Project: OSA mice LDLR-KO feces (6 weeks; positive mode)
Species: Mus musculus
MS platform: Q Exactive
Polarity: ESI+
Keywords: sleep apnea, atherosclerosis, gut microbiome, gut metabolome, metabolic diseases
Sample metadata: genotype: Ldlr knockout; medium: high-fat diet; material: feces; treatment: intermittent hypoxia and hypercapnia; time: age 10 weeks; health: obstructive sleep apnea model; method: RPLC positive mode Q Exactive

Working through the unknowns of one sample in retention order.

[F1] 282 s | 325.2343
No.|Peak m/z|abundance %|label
1|57.0703|12.0|C4H9+
2|69.0702|27.1|C5H9+
3|81.0700|36.5|C6H9+
4|83.0856|35.4|C6H11+
5|93.0700|9.7|C7H9+
6|95.0855|48.0|C7H11+
7|97.1012|12.8|C7H13+
8|98.9842|56.0|
9|107.0856|14.8|C8H11+
10|109.1013|40.8|C8H13+
11|111.0806|9.7|C7H11O+
12|121.1013|31.5|
13|123.1169|22.2|C9H15+
14|135.1171|16.3|C10H15+
15|137.1327|12.1|C10H17+
16|174.9924|10.3|
17|307.2618|9.9|
18|325.2346|100.0|precursor
Best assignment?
Tentative composition C17H34NaO4+. A better scan would help confirm this. Estimated probability 0.73.

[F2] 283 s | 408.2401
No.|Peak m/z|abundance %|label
1|67.0546|58.9|C5H7+
2|69.0702|35.3|C5H9+
3|81.0701|100.0|C6H9+
4|83.0857|32.5|C6H11+
5|93.0699|55.7|C7H9+
6|95.0855|87.1|C7H11+
7|107.0856|46.2|C8H11+
8|109.1013|78.5|C8H13+
9|119.0856|29.6|C9H11+
10|121.0650|44.2|C8H9O+
11|121.1014|54.7|
12|133.1015|40.9|C10H13+
13|135.1171|51.9|C10H15+
14|147.1169|34.8|C11H15+
15|149.1326|41.8|C11H17+
16|159.1170|33.3|C12H15+
17|277.2155|84.7|C18H29O2+
18|359.1884|84.4|C18H31O5S+ (loss of CH7NO)
Annotation?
Tentative composition C19H38NO6S+. Estimated probability 0.79.

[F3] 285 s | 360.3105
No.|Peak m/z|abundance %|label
1|67.0545|46.9|C5H7+
2|69.0702|39.4|C5H9+
3|81.0700|97.5|C6H9+
4|83.0856|31.5|C6H11+
5|93.0700|34.5|C7H9+
6|95.0855|100.0|C7H11+
7|97.1012|30.4|C7H13+
8|107.0856|31.6|C8H11+
9|109.1012|67.6|C8H13+
10|121.1013|52.7|
11|123.1169|43.8|C9H15+
12|135.1188|30.5|
13|147.1170|28.0|C11H15+
14|173.1197|34.6|
15|254.0891|29.1|
16|261.2209|32.9|C18H29O+ (loss of C2H13NO3)
17|277.2166|26.1|
18|279.2310|89.0|C18H31O2+ (loss of C2H11NO2)
Annotation?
Likely formula C20H38O4 ([M+NH4]+, ion C20H42NO4+). Estimated probability 0.86.

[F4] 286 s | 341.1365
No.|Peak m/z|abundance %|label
1|81.0700|6.1|C6H9+
2|95.0855|7.8|C7H11+
3|107.0493|4.0|
4|107.0858|4.6|C8H11+
5|109.1012|5.3|C8H13+
6|121.0651|4.3|C8H9O+
7|121.1013|4.1|
8|135.1171|3.9|
9|139.9881|4.6|
10|147.0443|5.4|C9H7O2+
11|165.0183|75.1|C8H5O4+
12|166.0215|6.5|
13|183.0291|100.0|C8H7O5+
14|184.0325|10.1|
15|191.0339|5.9|C10H7O4+
16|285.0752|64.3|C16H13O5+ (loss of C4H8)
17|286.0783|12.9|
18|341.1385|34.0|precursor
What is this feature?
Likely 6-Prenylnaringenin, CC(C)=CCc1c(O)cc2c(c1O)C(=O)CC(c1ccc(O)cc1)O2 or a close isomer (C20H20O5, [M+H]+). Class: Flavonoids. Estimated probability 0.88.
Ranked candidates for C20H20O5 [M+H]+: 8-Prenylnaringenin, CC(C)=CCc1c(O)cc(O)c2c1OC(c1ccc(O)cc1)CC2=O (0.30); 6-Prenylnaringenin, CC(C)=CCc1c(O)cc2c(c1O)C(=O)CC(c1ccc(O)cc1)O2 (0.21); not listed (0.49)

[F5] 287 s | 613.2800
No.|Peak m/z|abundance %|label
1|95.0865|8.6|C7H11+
2|126.0221|44.6|C2H8NO3S+
3|159.1169|9.0|C12H15+
4|199.1479|11.0|C15H19+
5|208.0636|11.9|C7H14NO4S+
6|209.1358|16.0|C13H21S+
7|213.1648|8.9|C16H21+
8|227.1430|17.9|C16H19O+
9|319.2408|23.3|
10|320.2504|7.9|
11|337.2520|53.3|
12|338.2545|17.6|
13|462.2674|100.0|
14|463.2715|30.2|
15|464.2778|7.8|
16|480.2781|48.1|
17|481.2840|15.3|
18|498.2895|16.1|C23H48NO6S2+
What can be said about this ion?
[M+NH4]+ of C26H45NO10S2; a weak lead is 3-Sulfocholyltaurine, CC(CCC(=O)NCCS(=O)(=O)O)C1CCC2C3C(O)CC4CC(OS(=O)(=O)O)CCC4(C)C3CC(O)C12C or something close to it. Class: Steroids and steroid derivatives. Estimated probability 0.52.
Ranked candidates for C26H45NO10S2 [M+NH4]+: 3-Sulfocholyltaurine, CC(CCC(=O)NCCS(=O)(=O)O)C1CCC2C3C(O)CC4CC(OS(=O)(=O)O)CCC4(C)C3CC(O)C12C (0.28); CC(CCC(=O)NCCS(=O)(=O)O)C1CCC2C3C(OS(=O)(=O)O)CC4CC(O)CCC4(C)C3CC(O)C12C (0.14); CC(CCC(=O)NCCS(=O)(=O)O)C1CCC2C3C(O)CC4CC(O)CCC4(C)C3CC(OS(=O)(=O)O)C12C (in silico) (0.03); not listed (0.55)

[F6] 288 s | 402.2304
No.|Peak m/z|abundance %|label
1|67.0546|18.8|C5H7+
2|79.0545|9.1|C6H7+
3|81.0700|23.9|C6H9+
4|83.0856|9.1|C6H11+
5|93.0699|18.7|C7H9+
6|95.0855|23.8|C7H11+
7|107.0856|16.2|C8H11+
8|109.1012|13.4|C8H13+
9|119.0856|8.9|C9H11+
10|121.1013|34.4|
11|126.0221|64.0|C2H8NO3S+
12|133.1014|12.3|C10H13+
13|135.1171|26.7|C10H15+
14|147.1171|11.3|C11H15+
15|149.1327|11.5|C11H17+
16|277.2156|100.0|C18H29O2+
17|278.2191|23.7|
18|402.2314|18.8|precursor
Annotation?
A weak lead: FA 18:3;O amide of taurine, C20H35NO5S, [M+H]+. Estimated probability 0.62.

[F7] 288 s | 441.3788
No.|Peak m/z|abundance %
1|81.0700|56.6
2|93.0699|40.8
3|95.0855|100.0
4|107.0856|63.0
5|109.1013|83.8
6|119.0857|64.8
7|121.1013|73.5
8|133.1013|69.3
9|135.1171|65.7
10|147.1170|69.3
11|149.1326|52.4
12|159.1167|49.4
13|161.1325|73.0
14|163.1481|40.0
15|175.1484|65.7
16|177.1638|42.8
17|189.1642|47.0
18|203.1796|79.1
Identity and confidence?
Candidate ion formulas, none certain: C24H49N4O3+ (score 0.78, explains 100%). If right, neutral C24H48N4O3, [M+H]+. Assuming C24H49N4O3+: fragment formulas: 203.1796 C15H23+, 189.1642 C14H21+, 177.1638 C13H21+, 175.1484 C13H19+, 163.1481 C12H19+, 161.1325 C12H17+, 159.1167 C12H15+, 149.1326 C11H17+, 147.1170 C11H15+, 135.1171 C10H15+, 133.1013 C10H13+, 119.0857 C9H11+, 109.1013 C8H13+, 107.0856 C8H11+, 95.0855 C7H11+, 93.0699 C7H9+, 81.0700 C6H9+. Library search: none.

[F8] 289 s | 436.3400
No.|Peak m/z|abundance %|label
1|81.0700|50.7|C6H9+
2|93.0699|37.5|C7H9+
3|95.0855|94.1|C7H11+
4|107.0855|46.8|C8H11+
5|109.1013|52.4|C8H13+
6|119.0856|73.7|C9H11+
7|121.1013|50.6|
8|133.1015|48.2|C10H13+
9|145.1013|58.0|C11H13+
10|159.1168|60.6|C12H15+
11|161.1322|41.1|C12H17+
12|173.1327|52.8|C13H17+
13|175.1482|38.0|C13H19+
14|176.0708|57.4|C10H10NO2+
15|187.1483|72.8|C14H19+
16|201.1639|55.1|C15H21+
17|370.2373|100.0|
18|388.2484|51.8|
Best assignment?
The ion is C26H46NO4+. Estimated probability 1.00.

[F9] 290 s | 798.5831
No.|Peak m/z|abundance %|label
1|86.0972|2.8|
2|145.1013|10.3|C11H13+
3|149.1325|4.4|C11H17+
4|215.1794|4.0|
5|309.2568|49.5|C23H33+
6|310.2606|13.1|
7|319.2468|3.1|
8|337.2519|13.0|C24H33O+
9|338.2616|2.9|
10|355.2631|47.9|C24H35O2+
11|356.2669|12.3|
12|373.2086|2.6|
13|373.2303|3.2|
14|373.2737|68.3|C24H37O3+
15|374.2767|18.5|
16|391.2128|2.9|
17|391.2843|100.0|C24H39O4+
18|392.2878|26.4|
What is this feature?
[2M+NH4]+ of C24H38O4; a weak lead is 12-Ketolithocholic acid, CC(CCC(=O)O)C1CCC2C3CCC4CC(O)CCC4(C)C3CC(=O)C12C or something close to it. This ion alone may not settle the call. Estimated probability 0.60.

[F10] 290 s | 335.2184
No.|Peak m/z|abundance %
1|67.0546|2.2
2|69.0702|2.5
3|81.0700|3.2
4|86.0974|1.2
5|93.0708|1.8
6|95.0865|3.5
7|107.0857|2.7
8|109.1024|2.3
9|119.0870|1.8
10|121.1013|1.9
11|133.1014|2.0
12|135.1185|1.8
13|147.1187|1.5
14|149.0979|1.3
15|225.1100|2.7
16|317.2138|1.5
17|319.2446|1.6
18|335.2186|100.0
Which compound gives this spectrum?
By mass alone: 133.1014 C10H13+, 109.1024 C8H13+, 107.0857 C8H11+, 95.0865 C7H11+, 93.0708 C7H9+, 86.0974 C5H12N+, 81.0700 C6H9+, 69.0702 C5H9+, 67.0546 C5H7+. Possible markers: 86.0974 (leucine or isoleucine immonium). No formula scored well. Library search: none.

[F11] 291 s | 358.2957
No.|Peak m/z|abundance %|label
1|81.0700|51.6|C6H9+
2|93.0699|30.5|C7H9+
3|95.0855|60.6|C7H11+
4|107.0855|30.0|C8H11+
5|109.1013|38.8|C8H13+
6|119.0857|27.8|C9H11+
7|121.1013|38.0|
8|133.1012|34.3|C10H13+
9|135.1169|28.1|C10H15+
10|147.1171|29.9|C11H15+
11|149.1325|32.8|C11H17+
12|275.1999|97.1|
13|293.2099|32.6|
14|305.2470|29.7|C20H33O2+ (loss of 2 H2O + NH3)
15|307.2260|40.2|
16|323.2577|100.0|C20H35O3+ (loss of H2O + NH3)
17|324.2608|30.8|
18|358.2907|31.0|
Identity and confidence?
Tentative composition C20H40NO4+. Estimated probability 0.62.

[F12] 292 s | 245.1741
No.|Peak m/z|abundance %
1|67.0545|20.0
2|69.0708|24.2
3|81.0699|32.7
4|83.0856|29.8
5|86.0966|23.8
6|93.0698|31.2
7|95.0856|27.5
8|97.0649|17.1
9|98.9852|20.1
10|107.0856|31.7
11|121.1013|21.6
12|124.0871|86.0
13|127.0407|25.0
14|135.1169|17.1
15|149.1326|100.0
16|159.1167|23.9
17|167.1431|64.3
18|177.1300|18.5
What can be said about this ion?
By mass alone: 95.0856 C7H11+, 86.0966 C5H12N+, 83.0856 C6H11+, 81.0699 C6H9+, 69.0708 C5H9+, 67.0545 C5H7+. Possible markers: 86.0966 (leucine or isoleucine immonium). No formula scored well. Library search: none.

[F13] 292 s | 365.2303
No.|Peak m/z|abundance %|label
1|67.0550|4.8|C5H7+
2|69.0707|4.5|C5H9+
3|72.0811|6.7|
4|81.0700|7.5|C6H9+
5|93.0708|3.4|C7H9+
6|95.0855|7.0|C7H11+
7|105.0710|3.8|C8H9+
8|107.0867|4.4|C8H11+
9|109.1022|4.7|C8H13+
10|119.0870|3.3|
11|121.0661|4.4|C8H9O+
12|123.0456|3.4|
13|133.1030|3.8|
14|331.2313|4.0|
15|347.2197|28.7|C19H32NaO4+ (loss of H2O)
16|348.2217|8.3|
17|350.3052|8.7|
18|365.2292|100.0|precursor
Best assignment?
Likely formula C19H34O5 ([M+Na]+, ion C19H34NaO5+). Estimated probability 0.76.

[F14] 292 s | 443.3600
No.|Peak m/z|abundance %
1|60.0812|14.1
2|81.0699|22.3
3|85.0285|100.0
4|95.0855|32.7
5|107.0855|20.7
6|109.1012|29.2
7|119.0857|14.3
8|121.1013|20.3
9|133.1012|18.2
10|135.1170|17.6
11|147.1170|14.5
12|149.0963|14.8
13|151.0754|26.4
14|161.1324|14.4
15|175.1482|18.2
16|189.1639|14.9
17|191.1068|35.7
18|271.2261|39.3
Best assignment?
By mass alone: 161.1324 C12H17+, 147.1170 C11H15+, 135.1170 C10H15+, 133.1012 C10H13+, 119.0857 C9H11+, 109.1012 C8H13+, 107.0855 C8H11+, 95.0855 C7H11+, 85.0285 C4H5O2+, 81.0699 C6H9+, 60.0812 C3H10N+. Possible markers: 85.0285 (the acylcarnitine marker). Candidate ion formulas, none certain: C23H47N4O4+ (score 0.12, explains 100%). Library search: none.

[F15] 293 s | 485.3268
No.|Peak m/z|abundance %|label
1|81.0700|42.7|C6H9+
2|95.0855|77.8|C7H11+
3|97.0648|56.2|C6H9O+
4|107.0856|63.2|C8H11+
5|109.1013|46.8|C8H13+
6|119.0857|65.0|C9H11+
7|121.1013|59.1|
8|133.1013|51.4|C10H13+
9|145.1013|63.7|C11H13+
10|147.1170|60.8|C11H15+
11|159.1168|94.1|C12H15+
12|161.1325|59.9|C12H17+
13|173.1326|99.0|C13H17+
14|175.1482|100.0|C13H19+
15|187.1483|92.1|C14H19+
16|199.1485|47.9|C15H19+
17|201.1672|57.1|
18|219.1380|55.3|C14H19O2+
Annotation?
Likely formula C30H44O5 ([M+H]+, ion C30H45O5+). Estimated probability 0.84.

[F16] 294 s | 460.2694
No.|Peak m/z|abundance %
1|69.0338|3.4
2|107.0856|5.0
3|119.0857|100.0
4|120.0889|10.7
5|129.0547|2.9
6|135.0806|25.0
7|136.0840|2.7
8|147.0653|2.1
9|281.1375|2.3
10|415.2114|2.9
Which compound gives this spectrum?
By mass alone: 119.0857 C9H11+. No formula scored well. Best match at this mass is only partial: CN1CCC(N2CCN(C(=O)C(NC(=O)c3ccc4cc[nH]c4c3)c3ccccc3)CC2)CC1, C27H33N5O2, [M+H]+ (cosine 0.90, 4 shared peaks).

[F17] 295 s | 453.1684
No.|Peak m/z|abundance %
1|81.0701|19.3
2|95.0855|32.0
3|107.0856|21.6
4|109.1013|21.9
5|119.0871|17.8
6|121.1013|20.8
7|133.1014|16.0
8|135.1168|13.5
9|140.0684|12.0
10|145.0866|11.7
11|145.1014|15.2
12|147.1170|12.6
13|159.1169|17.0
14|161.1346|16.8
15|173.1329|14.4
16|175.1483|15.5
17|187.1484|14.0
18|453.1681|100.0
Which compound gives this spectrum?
By mass alone: 173.1329 C13H17+, 159.1169 C12H15+, 147.1170 C11H15+, 145.1014 C11H13+, 135.1168 C10H15+, 133.1014 C10H13+, 109.1013 C8H13+, 107.0856 C8H11+, 95.0855 C7H11+, 81.0701 C6H9+. No formula scored well. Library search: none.

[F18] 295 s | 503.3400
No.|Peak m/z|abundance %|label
1|72.0811|39.6|
2|81.0701|39.8|C6H9+
3|89.1073|56.0|
4|95.0855|47.5|C7H11+
5|107.0855|35.0|C8H11+
6|109.1012|34.0|C8H13+
7|119.0857|100.0|C9H11+
8|121.1012|35.8|
9|133.1014|40.4|C10H13+
10|135.0806|25.7|C9H11O+
11|145.1013|33.1|C11H13+
12|147.1170|29.8|C11H15+
13|159.1169|36.5|C12H15+
14|161.1347|30.1|
15|173.1328|34.1|C13H17+
16|175.1483|32.9|C13H19+
17|204.1386|34.3|
18|222.1488|44.9|
Identity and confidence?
Tentative composition C30H47O6+. A better scan would help confirm this. Estimated probability 0.51.

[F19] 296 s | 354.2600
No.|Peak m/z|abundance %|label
1|67.0546|16.4|C5H7+
2|81.0700|26.2|C6H9+
3|93.0699|18.5|C7H9+
4|95.0855|22.8|C7H11+
5|109.1012|20.7|C8H13+
6|121.1013|18.7|
7|135.1171|16.5|C10H15+
8|147.1169|15.4|C11H15+
9|154.1227|40.6|C9H16NO+
10|172.1334|22.9|C9H18NO2+
11|196.1339|18.3|C11H18NO2+
12|276.2315|24.8|C18H30NO+ (loss of C2H6O3)
13|277.2196|23.9|
14|294.2420|100.0|C18H32NO2+ (loss of C2H4O2)
15|295.2471|24.5|
16|336.2519|16.5|C20H34NO3+ (loss of H2O)
17|337.2534|21.5|
18|354.2644|49.1|precursor
What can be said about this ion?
Tentative composition C20H36NO4+. Estimated probability 0.72.

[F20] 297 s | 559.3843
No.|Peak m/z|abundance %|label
1|67.0546|17.2|C5H7+
2|81.0700|18.1|C6H9+
3|95.0855|16.0|C7H11+
4|109.1012|24.5|C8H13+
5|111.0441|33.7|C6H7O2+
6|121.1013|17.1|
7|135.1170|16.8|C10H15+
8|145.1013|13.6|C11H13+
9|147.1171|13.3|C11H15+
10|153.1275|19.4|C10H17O+
11|163.1117|45.3|C11H15O+
12|181.1223|49.9|C11H17O2+
13|191.1068|80.8|C12H15O2+
14|209.1172|29.8|C12H17O3+
15|227.1277|100.0|C12H19O4+
16|228.1349|12.5|
17|279.2312|30.2|C18H31O2+
18|297.2416|14.1|C18H33O3+
What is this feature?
Likely formula C30H54O9 ([M+H]+, ion C30H55O9+). Estimated probability 0.77.

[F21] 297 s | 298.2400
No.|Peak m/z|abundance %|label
1|67.0546|59.9|C5H7+
2|69.0702|49.8|C5H9+
3|71.0858|54.9|C5H11+
4|81.0700|100.0|C6H9+
5|83.0857|36.4|C6H11+
6|93.0699|34.9|C7H9+
7|95.0855|98.5|C7H11+
8|97.1012|41.2|C7H13+
9|99.0805|44.1|C6H11O+
10|107.0856|32.4|C8H11+
11|109.1013|56.0|C8H13+
12|121.1013|40.8|
13|123.1170|30.3|C9H15+
14|135.1170|31.2|C10H15+
15|147.1170|33.7|C11H15+
16|279.2311|65.9|
17|280.2347|41.9|
18|282.2787|50.1|
What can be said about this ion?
Tentative composition C17H32NO3+. This spectrum alone may not be enough to confirm it. Estimated probability 0.55.

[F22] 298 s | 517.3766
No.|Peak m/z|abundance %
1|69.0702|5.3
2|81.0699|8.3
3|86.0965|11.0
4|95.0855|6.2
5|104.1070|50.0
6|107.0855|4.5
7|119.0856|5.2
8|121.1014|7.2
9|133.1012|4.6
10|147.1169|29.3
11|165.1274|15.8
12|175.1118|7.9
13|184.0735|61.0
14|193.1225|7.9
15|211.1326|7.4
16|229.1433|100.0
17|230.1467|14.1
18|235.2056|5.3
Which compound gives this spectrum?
By mass alone: 147.1169 C11H15+, 119.0856 C9H11+, 104.1070 C5H14NO+, 95.0855 C7H11+, 86.0965 C5H12N+, 81.0699 C6H9+, 69.0702 C5H9+. Possible markers: 104.1070 (choline). No formula scored well. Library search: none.

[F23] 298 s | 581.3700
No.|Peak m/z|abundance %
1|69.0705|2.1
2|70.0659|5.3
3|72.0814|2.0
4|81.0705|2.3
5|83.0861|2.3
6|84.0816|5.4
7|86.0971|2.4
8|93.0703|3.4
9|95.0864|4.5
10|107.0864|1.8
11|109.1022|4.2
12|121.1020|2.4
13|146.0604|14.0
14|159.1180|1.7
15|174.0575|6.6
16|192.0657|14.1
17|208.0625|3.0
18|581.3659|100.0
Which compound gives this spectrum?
By mass alone: 159.1180 C12H15+, 109.1022 C8H13+, 107.0864 C8H11+, 95.0864 C7H11+, 93.0703 C7H9+, 86.0971 C5H12N+, 84.0816 C5H10N+, 83.0861 C6H11+, 81.0705 C6H9+, 72.0814 C4H10N+, 70.0659 C4H8N+, 69.0705 C5H9+. Possible markers: 86.0971 (leucine or isoleucine immonium), 84.0816 (lysine or pipecolate immonium), 70.0659 (proline immonium). No formula scored well. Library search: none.

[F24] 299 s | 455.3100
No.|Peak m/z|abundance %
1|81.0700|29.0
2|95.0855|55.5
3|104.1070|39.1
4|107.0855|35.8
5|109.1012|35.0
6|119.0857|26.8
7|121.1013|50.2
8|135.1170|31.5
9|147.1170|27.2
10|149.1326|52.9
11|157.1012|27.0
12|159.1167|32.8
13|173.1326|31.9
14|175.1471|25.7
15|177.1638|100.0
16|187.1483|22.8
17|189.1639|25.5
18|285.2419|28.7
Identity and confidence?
By mass alone: 173.1326 C13H17+, 159.1167 C12H15+, 157.1012 C12H13+, 149.1326 C11H17+, 147.1170 C11H15+, 135.1170 C10H15+, 119.0857 C9H11+, 109.1012 C8H13+, 107.0855 C8H11+, 104.1070 C5H14NO+, 95.0855 C7H11+, 81.0700 C6H9+. Possible markers: 104.1070 (choline). Candidate ion formulas, none certain: C24H43N2O6+ (score 0.13, explains 100%). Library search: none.

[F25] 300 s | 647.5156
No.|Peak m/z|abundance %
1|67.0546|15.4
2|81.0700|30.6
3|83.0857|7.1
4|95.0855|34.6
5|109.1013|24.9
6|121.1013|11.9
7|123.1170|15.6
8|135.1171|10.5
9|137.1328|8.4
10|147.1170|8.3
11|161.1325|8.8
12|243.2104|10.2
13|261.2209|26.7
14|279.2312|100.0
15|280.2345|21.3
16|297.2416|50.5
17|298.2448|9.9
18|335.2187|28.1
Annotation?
By mass alone: 161.1325 C12H17+, 147.1170 C11H15+, 137.1328 C10H17+, 135.1171 C10H15+, 123.1170 C9H15+, 109.1013 C8H13+, 95.0855 C7H11+, 83.0857 C6H11+, 81.0700 C6H9+, 67.0546 C5H7+. No formula scored well. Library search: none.
